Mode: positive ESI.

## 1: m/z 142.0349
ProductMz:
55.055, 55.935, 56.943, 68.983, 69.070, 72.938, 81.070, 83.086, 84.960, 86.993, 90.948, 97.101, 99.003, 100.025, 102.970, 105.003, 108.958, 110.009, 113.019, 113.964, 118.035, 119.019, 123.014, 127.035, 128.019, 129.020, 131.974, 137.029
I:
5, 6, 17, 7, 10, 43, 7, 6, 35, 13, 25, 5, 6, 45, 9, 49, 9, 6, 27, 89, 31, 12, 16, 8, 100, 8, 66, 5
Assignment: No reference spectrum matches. No confident formula. Losses from the precursor: C2H2O to 100.025. Elutes at 1023 s.

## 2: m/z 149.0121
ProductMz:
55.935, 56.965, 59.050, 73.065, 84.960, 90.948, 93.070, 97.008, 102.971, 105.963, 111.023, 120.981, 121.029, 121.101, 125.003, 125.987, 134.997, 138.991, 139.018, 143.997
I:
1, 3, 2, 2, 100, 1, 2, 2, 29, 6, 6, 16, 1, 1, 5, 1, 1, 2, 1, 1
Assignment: Reads as calcium adduct ion (CaC3H9O4+). (p = 0.72). Elutes at 1025 s.

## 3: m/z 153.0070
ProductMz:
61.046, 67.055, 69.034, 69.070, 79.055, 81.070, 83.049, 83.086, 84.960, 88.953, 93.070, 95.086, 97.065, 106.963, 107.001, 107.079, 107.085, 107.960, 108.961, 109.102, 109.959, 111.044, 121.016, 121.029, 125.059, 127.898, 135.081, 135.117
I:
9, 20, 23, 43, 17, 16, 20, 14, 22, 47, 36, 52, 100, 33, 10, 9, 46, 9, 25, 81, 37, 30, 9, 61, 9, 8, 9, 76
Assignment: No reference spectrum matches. No confident formula. Elutes at 1025 s.

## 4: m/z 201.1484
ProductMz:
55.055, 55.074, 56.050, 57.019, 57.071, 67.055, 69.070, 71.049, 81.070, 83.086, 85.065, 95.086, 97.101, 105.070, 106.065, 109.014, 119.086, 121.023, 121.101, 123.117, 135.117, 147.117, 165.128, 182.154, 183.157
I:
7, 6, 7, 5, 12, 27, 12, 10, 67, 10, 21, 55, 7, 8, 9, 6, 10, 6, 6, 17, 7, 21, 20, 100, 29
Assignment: Ion C11H21O3+, likely [M+H]+ of C11H20O3; structure open. (p = 0.93). Elutes at 1028 s.
Peak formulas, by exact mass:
- 165.128 C11H17O+ (2 H2O lost)
- 147.117 C11H15+ (3 H2O lost)
- 135.117 C10H15+ (CH6O3 lost)
- 123.117 C9H15+ (C2H6O3 lost)
- 121.101 C9H13+ (C2H8O3 lost)
- 119.086 C9H11+ (C2H10O3 lost)
- 105.070 C8H9+ (C3H12O3 lost)
- 97.101 C7H13+
- 95.086 C7H11+
- 85.065 C5H9O+
- 83.086 C6H11+
- 81.070 C6H9+
- 71.049 C4H7O+
- 69.070 C5H9+
- 67.055 C5H7+
- 57.071 C4H9+
- 55.055 C4H7+

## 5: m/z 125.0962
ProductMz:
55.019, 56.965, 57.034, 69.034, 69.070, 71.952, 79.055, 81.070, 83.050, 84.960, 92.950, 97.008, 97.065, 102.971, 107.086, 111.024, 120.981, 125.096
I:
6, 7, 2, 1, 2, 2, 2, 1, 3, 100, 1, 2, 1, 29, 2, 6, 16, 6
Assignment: Ion C8H13O+, likely [M+H]+ of C8H12O; structure open. Much of the strong signal is not assigned to this ion. Elutes at 1034 s.

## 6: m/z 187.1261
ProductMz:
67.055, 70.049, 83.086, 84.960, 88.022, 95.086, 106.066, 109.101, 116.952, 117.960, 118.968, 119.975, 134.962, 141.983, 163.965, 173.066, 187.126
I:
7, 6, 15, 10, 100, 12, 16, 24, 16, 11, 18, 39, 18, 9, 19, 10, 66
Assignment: Tentative composition C9H19N2S+. (p = 0.66). Elutes at 1034 s.
Possible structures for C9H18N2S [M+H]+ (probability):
- 3-cyclohexyl-1,1-dimethylthiourea, CN(C)C(=S)NC1CCCCC1: 33%
- none of these: 67%
Peak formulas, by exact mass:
- 187.126 C9H19N2S+ (precursor)
- 109.101 C8H13+ (CH6N2S lost)
- 95.086 C7H11+ (C2H8N2S lost)
- 88.022 C3H6NS+ (C6H13N lost)
- 83.086 C6H11+
- 67.055 C5H7+

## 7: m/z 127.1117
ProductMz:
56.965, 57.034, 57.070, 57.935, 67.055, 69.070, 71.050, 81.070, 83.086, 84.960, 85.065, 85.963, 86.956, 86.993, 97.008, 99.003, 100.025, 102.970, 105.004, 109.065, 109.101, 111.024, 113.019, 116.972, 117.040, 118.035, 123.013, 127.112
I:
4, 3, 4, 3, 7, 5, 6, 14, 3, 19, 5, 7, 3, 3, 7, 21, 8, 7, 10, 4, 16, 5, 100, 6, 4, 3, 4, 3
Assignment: Ion C8H15O+, likely [M+H]+ of C8H14O; structure open. Much of the strong signal is not assigned to this ion. Elutes at 1036 s.

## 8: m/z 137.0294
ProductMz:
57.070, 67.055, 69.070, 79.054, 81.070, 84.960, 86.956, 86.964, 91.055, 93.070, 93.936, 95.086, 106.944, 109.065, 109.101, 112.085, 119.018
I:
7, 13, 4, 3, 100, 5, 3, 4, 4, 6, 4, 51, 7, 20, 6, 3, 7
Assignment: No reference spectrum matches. No confident formula. Elutes at 1037 s.

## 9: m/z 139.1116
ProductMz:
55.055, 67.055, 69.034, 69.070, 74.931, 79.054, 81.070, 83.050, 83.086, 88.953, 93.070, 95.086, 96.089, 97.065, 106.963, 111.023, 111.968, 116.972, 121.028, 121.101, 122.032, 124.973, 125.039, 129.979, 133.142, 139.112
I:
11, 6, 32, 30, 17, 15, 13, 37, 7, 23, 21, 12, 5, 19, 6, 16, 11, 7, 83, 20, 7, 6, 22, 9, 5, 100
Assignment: The ion is C9H15O+. (p = 1.00). Elutes at 1037 s.
Peak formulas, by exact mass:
- 139.112 C9H15O+ (precursor)
- 121.101 C9H13+ (H2O lost)
- 97.065 C6H9O+ (C3H6 lost)
- 95.086 C7H11+ (C2H4O lost)
- 93.070 C7H9+ (C2H6O lost)
- 83.086 C6H11+ (C3H4O lost)
- 83.050 C5H7O+ (C4H8 lost)
- 81.070 C6H9+ (C3H6O lost)
- 79.054 C6H7+ (C3H8O lost)
- 69.070 C5H9+ (C4H6O lost)
- 69.034 C4H5O+ (C5H10 lost)
- 67.055 C5H7+ (C4H8O lost)
- 55.055 C4H7+ (C5H8O lost)

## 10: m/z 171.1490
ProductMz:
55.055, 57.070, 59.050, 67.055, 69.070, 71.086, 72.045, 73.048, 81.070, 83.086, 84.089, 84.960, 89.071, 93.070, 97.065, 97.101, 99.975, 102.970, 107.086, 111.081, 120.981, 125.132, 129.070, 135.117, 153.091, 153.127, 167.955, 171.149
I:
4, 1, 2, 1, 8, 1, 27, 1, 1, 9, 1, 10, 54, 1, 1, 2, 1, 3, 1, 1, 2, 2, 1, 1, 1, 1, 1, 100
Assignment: [M+H]+ of C9H18N2O; best candidate, uncertain: 3-Cyclohexyl-1,1-dimethylurea, CN(C)C(=O)NC1CCCCC1. (p = 0.62). Elutes at 1038 s.
Possible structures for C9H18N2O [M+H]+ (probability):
- 3-Cyclohexyl-1,1-dimethylurea, CN(C)C(=O)NC1CCCCC1: 62%
- none of these: 38%
Peak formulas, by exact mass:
- 171.149 C9H19N2O+ (precursor)
- 89.071 C3H9N2O+ (C6H10 lost)
- 83.086 C6H11+ (C3H8N2O lost)
- 72.045 C3H6NO+ (C6H13N lost)
- 69.070 C5H9+
- 55.055 C4H7+

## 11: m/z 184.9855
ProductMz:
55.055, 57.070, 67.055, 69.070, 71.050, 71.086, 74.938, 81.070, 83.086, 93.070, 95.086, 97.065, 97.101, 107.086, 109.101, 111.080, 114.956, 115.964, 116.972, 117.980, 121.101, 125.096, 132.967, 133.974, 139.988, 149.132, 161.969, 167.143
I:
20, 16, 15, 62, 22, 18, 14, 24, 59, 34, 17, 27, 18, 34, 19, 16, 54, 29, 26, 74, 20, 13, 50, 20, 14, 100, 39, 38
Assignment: Reads as inorganic or metal-containing ion. A better scan would help confirm this. (p = 0.78). Elutes at 1038 s.

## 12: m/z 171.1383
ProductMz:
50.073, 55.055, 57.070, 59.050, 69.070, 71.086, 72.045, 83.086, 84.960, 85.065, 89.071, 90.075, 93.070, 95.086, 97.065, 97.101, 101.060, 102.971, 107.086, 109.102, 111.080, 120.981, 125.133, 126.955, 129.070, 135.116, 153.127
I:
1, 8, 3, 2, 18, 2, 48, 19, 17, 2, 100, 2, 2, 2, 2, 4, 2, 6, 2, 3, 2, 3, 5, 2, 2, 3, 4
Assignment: Ion C10H19O2+, likely [M+H]+ of C10H18O2; structure open. Elutes at 1039 s.

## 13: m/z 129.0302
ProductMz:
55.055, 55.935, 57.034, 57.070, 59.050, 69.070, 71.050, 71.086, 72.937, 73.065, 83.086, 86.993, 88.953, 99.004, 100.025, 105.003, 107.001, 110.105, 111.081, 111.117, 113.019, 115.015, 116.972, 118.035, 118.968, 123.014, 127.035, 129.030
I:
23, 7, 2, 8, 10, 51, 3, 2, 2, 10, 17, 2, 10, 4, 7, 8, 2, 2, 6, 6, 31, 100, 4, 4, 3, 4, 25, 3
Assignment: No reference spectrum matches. No confident formula. Elutes at 1039 s.

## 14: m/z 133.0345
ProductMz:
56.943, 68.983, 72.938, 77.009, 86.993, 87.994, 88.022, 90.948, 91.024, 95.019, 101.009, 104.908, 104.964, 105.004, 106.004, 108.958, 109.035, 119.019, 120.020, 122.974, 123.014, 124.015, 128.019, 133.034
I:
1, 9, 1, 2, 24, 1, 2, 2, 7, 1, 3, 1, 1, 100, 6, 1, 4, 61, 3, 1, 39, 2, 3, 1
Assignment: Reads as magnesium adduct ion (MgC3H9O4+). (p = 0.97). Elutes at 1040 s.

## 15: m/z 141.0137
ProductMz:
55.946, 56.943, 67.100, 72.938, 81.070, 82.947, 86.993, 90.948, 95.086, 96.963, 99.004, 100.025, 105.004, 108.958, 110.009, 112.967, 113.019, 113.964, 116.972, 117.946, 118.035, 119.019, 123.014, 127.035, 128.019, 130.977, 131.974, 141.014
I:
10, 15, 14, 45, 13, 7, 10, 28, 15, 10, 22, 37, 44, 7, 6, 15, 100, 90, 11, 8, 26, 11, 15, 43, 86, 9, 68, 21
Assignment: Reads as inorganic or metal-containing ion. A better scan would help confirm this. (p = 0.78). Elutes at 1040 s.

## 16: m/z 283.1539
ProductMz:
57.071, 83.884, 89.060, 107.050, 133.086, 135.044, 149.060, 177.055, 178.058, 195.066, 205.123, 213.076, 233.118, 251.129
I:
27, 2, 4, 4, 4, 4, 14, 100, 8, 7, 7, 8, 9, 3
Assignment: Tentative composition C15H23O5+. Much of the strong signal is not assigned to this ion. Elutes at 1040 s.

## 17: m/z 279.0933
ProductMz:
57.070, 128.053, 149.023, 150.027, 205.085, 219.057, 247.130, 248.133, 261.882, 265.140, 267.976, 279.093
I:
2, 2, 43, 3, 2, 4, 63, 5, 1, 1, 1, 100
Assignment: Tentative composition C18H16OP+. The call may need more than this one scan. Elutes at 1041 s.

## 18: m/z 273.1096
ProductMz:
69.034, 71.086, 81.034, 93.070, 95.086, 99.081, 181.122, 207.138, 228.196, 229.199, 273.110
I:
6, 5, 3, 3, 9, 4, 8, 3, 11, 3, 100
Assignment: Tentative composition C14H18NaO4+. Another ion of the same compound would help confirm this. (p = 0.58). Elutes at 1042 s.
Peak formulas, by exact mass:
- 273.110 C14H18NaO4+ (precursor)
- 181.122 C11H17O2+ (C3HNaO2 lost)
- 99.081 C6H11O+
- 95.086 C7H11+
- 93.070 C7H9+
- 81.034 C5H5O+
- 71.086 C5H11+
- 69.034 C4H5O+

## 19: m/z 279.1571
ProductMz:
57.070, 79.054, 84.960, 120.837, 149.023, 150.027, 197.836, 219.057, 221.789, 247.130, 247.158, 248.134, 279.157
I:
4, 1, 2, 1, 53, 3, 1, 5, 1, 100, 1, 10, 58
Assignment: Tentative composition C14H24NaO4+. (p = 0.66). Elutes at 1042 s.
Peak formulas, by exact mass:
- 279.157 C14H24NaO4+ (precursor)
- 247.130 C13H20NaO3+ (CH4O lost)
- 57.070 C4H9+

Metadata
Sample origin: Pavona decussata
MS platform: ThermoTM Q-ExactiveTM mass spectrometer
Preparation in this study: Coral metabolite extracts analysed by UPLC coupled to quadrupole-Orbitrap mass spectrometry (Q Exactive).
Material: coral
Data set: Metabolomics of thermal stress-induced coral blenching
